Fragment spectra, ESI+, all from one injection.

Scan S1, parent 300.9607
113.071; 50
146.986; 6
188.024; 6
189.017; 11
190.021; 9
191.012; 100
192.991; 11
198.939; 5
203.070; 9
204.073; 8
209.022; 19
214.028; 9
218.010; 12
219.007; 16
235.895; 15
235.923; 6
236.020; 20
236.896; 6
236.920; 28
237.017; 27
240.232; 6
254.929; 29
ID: Reads as iron adduct ion (FeC7H10O8Na+). (p = 0.72). Retention time: 12.1 min.

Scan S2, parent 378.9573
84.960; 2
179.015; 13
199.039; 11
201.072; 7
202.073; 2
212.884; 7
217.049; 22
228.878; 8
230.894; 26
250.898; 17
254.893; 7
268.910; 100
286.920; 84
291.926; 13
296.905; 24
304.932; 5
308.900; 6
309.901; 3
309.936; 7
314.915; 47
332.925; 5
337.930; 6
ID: Reads as inorganic or metal-containing ion. (p = 0.80). Retention time: 12.1 min.

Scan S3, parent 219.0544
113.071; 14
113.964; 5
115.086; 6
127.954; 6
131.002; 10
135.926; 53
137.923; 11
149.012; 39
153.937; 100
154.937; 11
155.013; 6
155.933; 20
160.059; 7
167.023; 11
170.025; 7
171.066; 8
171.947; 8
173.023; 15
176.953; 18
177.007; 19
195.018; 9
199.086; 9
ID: By mass alone: 115.086 C5H11N2O+, 113.071 C5H9N2O+. Retention time: 12.1 min.

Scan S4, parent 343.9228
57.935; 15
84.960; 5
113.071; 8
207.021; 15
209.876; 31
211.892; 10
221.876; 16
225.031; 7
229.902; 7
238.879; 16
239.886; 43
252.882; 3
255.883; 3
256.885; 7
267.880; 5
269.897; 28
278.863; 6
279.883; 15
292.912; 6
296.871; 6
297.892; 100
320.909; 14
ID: Reads as inorganic or metal-containing ion. (p = 0.80). Retention time: 12.1 min.

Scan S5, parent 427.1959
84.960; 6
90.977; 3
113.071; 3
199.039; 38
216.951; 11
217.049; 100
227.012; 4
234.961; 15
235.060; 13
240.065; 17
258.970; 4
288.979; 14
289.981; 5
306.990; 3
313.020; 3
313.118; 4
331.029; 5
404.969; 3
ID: Tentative formulas, best first: C22H27N4O5+ (53% of fragment height). Retention time: 12.1 min.

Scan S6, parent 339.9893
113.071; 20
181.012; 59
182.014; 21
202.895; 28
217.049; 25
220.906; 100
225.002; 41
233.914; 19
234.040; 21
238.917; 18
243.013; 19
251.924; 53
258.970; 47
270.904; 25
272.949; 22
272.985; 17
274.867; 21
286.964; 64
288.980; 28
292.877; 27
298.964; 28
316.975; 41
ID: Reads as inorganic or metal-containing ion. (p = 0.80). Retention time: 12.1 min.

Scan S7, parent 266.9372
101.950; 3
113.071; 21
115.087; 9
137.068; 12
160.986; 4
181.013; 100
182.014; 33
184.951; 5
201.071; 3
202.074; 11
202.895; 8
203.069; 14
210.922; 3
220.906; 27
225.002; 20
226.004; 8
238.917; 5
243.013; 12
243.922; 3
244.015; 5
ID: Reads as inorganic or metal-containing ion. This scan alone may not settle the call. (p = 0.78). Retention time: 12.1 min.

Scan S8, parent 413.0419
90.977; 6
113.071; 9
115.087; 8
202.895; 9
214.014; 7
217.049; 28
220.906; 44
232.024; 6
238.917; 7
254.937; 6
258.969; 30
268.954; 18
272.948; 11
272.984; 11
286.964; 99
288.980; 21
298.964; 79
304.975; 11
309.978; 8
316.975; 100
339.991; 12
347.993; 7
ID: Reads as inorganic or metal-containing ion. (p = 0.80). Retention time: 12.1 min.

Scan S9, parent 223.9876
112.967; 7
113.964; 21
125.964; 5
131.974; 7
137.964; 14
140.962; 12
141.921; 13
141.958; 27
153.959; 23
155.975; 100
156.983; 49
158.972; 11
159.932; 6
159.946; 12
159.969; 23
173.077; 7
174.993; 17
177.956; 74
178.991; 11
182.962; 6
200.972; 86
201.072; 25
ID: Reads as inorganic or metal-containing ion. (p = 0.80). Retention time: 12.2 min.

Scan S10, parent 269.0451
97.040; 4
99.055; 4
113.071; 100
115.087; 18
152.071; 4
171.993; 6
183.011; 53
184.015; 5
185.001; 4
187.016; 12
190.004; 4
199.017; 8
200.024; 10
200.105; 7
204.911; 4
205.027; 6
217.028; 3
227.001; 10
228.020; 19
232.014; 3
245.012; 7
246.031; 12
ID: By mass alone: 115.087 C5H11N2O+, 113.071 C5H9N2O+. Retention time: 12.2 min.

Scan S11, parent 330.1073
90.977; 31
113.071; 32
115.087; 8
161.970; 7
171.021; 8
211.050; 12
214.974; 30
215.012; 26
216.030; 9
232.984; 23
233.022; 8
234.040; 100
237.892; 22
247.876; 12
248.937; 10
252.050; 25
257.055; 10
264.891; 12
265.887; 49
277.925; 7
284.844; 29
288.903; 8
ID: By mass alone: 115.087 C5H11N2O+, 113.071 C5H9N2O+. Retention time: 12.2 min.

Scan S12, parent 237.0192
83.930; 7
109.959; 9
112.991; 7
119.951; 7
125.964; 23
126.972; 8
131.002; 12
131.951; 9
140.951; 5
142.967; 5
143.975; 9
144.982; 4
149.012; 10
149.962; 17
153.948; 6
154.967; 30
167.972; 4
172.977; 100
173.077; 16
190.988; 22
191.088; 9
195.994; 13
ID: Reads as inorganic or metal-containing ion. (p = 0.80). Retention time: 12.2 min.

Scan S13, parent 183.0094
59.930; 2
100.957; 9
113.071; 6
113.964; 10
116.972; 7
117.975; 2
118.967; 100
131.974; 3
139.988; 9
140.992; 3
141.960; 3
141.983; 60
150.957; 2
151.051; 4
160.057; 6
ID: Reads as inorganic or metal-containing ion. (p = 0.80). Retention time: 12.2 min.

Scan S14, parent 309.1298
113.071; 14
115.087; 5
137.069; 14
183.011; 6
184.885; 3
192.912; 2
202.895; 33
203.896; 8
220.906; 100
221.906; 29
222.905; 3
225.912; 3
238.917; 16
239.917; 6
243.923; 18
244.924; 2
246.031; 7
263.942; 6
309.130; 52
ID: By mass alone: 115.087 C5H11N2O+, 113.071 C5H9N2O+. Retention time: 12.2 min.

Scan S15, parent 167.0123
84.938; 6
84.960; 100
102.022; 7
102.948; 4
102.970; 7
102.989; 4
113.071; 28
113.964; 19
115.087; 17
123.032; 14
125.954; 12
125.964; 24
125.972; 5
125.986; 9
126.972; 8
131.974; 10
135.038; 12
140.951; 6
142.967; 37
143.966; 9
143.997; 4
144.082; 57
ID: Reads as calcium adduct ion (CaC5H7N2O2+). (p = 0.60). Retention time: 12.2 min.

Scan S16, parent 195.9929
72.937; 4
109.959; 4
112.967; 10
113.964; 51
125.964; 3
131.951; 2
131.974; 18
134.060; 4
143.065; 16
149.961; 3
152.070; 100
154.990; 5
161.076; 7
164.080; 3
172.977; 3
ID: Reads as inorganic or metal-containing ion. This scan alone may not settle the call. (p = 0.78). Retention time: 12.2 min.

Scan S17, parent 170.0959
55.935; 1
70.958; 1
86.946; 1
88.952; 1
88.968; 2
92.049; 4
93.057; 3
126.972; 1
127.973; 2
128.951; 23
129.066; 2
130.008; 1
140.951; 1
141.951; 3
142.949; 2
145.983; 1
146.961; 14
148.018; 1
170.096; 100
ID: Reads as inorganic or metal-containing ion. (p = 0.80). Retention time: 12.2 min.

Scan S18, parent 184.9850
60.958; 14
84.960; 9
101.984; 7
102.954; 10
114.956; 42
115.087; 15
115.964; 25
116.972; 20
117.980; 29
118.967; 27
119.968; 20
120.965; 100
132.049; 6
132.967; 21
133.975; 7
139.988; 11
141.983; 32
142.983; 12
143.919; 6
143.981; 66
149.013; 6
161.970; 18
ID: Reads as inorganic or metal-containing ion. (p = 0.80). Retention time: 12.2 min.

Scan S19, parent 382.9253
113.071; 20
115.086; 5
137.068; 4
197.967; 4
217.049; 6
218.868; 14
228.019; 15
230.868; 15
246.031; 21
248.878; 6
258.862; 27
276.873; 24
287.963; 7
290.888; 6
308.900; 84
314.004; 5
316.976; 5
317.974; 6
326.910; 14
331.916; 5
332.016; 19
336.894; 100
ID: Reads as inorganic or metal-containing ion. (p = 0.80). Retention time: 12.3 min.

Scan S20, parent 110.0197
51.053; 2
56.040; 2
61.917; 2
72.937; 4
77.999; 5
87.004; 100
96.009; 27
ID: Reads as magnesium adduct ion (MgC2H4N3O+). (p = 0.92). Retention time: 12.3 min.

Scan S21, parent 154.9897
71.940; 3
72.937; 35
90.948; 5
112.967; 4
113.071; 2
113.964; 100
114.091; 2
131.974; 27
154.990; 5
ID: Reads as inorganic or metal-containing ion. (p = 0.80). Retention time: 12.3 min.

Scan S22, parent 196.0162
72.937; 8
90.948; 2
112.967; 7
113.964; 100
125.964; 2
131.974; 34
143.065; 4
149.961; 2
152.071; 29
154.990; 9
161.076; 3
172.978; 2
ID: Reads as iron adduct ion (FeC6H10N3O+). (p = 0.86). Retention time: 12.3 min.

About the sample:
Organism or sample type: Mandrillus sphinx
Instrument: Q Exactive
Run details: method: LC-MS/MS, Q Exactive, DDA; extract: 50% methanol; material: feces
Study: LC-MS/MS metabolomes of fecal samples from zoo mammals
Tags: Feces
